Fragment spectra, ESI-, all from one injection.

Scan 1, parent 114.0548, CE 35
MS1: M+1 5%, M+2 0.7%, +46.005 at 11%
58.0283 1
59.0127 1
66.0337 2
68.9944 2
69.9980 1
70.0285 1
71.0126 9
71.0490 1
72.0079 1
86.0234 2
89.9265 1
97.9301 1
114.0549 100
Neutral losses: C2H4 to 86.0234, HNCO to 71.0490. tR 0.3 min.

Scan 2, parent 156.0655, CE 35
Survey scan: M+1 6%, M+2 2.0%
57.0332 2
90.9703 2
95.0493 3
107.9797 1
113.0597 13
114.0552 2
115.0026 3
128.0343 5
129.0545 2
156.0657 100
Neutral losses: HCN to 129.0545, C2H4 to 128.0343, C2H2O to 114.0552, HNCO to 113.0597. tR 0.3 min.

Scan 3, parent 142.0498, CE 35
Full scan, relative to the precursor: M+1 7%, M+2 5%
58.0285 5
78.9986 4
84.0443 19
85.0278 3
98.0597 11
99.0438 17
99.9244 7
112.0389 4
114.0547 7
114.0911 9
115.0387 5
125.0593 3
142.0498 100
Neutral losses: HCN to 115.0387, CO to 114.0547, HNCO to 99.0438, CO2 to 98.0597. tR 0.3 min.

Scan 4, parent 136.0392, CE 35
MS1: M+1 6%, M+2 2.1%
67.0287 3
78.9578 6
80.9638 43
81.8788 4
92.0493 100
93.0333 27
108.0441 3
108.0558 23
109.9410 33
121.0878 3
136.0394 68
Neutral losses: HNCO to 93.0333, CO2 to 92.0493. tR 0.4 min.

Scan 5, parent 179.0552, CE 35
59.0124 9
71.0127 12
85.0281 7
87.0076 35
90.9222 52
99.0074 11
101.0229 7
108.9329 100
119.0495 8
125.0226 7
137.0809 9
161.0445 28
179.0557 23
Ion formula probably C6H11O6-. This spectrum alone may not be enough to confirm it. Much of the strong signal is not assigned to this ion. The spectrum may be mixed. tR 0.4 min.

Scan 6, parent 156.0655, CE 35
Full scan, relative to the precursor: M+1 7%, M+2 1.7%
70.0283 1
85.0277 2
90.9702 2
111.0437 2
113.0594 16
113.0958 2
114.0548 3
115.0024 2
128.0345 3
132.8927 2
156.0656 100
Neutral losses: C2H4 to 128.0345, C2H2O to 114.0548, HNCO to 113.0594, CH3NO to 111.0437. tR 0.8 min.

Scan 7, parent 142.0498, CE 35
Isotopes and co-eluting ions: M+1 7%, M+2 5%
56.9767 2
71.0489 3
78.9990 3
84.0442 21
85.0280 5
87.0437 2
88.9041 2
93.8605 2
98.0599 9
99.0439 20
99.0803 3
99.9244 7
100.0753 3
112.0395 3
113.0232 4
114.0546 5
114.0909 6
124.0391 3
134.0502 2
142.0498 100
Neutral losses: CO to 114.0546, CH2O to 112.0395, HNCO to 99.0439, CO2 to 98.0599. tR 0.8 min.

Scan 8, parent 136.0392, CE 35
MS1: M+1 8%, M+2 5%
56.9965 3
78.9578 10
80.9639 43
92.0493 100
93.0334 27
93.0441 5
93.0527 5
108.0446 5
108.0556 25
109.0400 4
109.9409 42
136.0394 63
Neutral losses: HNCO to 93.0334, CO2 to 92.0493. tR 0.9 min.

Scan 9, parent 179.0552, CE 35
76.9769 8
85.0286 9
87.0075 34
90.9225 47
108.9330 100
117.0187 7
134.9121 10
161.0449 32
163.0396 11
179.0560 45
Ion formula probably C6H11O6-. This spectrum alone may not be enough to confirm it. Much of the strong signal is not assigned to this ion. The spectrum may be mixed. tR 0.9 min.

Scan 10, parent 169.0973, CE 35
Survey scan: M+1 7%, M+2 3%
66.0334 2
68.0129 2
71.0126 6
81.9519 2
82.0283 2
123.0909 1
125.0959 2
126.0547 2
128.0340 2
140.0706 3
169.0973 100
Ion formula probably C8H13N2O2-. This spectrum alone may not be enough to confirm it. tR 1.1 min.

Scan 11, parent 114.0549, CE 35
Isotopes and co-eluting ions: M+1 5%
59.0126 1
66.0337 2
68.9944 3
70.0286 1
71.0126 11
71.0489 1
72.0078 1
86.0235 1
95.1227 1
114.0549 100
Neutral losses: C2H4 to 86.0235, C3H6 to 72.0078. tR 1.1 min.

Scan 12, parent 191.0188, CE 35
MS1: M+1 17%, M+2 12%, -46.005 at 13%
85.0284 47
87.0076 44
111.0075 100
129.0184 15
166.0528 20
Ion formula probably C6H7O7-. This spectrum alone may not be enough to confirm it. tR 1.3 min.

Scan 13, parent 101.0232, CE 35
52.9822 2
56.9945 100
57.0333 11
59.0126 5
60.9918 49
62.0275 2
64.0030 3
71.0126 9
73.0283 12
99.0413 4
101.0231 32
Unknown. The spectrum may be mixed. tR 1.4 min.

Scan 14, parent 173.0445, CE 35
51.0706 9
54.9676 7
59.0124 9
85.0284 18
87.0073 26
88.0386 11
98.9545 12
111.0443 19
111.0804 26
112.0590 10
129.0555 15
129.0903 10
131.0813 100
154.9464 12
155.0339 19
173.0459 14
No annotation. The spectrum may be mixed. tR 1.4 min.

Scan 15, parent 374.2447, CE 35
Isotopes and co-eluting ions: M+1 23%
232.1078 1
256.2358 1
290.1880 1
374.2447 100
Ion formula probably C21H32N3O3-. tR 1.5 min.

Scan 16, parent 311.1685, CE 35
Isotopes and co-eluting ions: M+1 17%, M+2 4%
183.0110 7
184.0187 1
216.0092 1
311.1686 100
Ion formula C17H27O3S-; adduct and structure open. A better scan would help confirm this. tR 1.5 min.

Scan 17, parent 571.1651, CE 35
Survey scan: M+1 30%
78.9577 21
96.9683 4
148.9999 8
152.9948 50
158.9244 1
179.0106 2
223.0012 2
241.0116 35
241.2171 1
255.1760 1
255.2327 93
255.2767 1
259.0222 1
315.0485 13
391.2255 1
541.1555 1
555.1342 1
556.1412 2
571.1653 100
Candidate ion formulas, none certain: C20H31N2O17- (score 0.10, explains 74%). tR 1.6 min.

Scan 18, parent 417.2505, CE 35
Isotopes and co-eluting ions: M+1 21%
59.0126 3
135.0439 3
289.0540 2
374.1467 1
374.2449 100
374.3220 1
Candidate ion formulas, none certain: C22H33N4O4- (score 0.26, explains 80%). Neutral losses: HNCO to 374.2449. tR 1.7 min.

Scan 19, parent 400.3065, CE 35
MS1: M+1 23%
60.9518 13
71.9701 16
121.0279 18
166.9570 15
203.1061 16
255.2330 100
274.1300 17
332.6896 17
Ion formula probably C22H42NO5-. tR 1.7 min.

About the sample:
Organism: Saccharomyces cerevisiae
Mass spectrometer: Thermo Q Exactive Orbitrap
Preparation in this study: Cells washed with ammonium acetate, extracted in 80% methanol at -80C, dried and reconstituted in 50% acetonitrile; HILIC (ZIC-pHILIC, pH 9.7) on Vanquish UHPLC with Q Exactive, polarity switching, full scan 70-1000.
Sample: extract: 80% methanol; material: yeast cells; genotype: histone H3 H113N mutant; medium: yeast Synthetic Complete Medium
Study: A pathogenic role for histone H3 copper reductase activity in a yeast model of Friedreich’s Ataxia
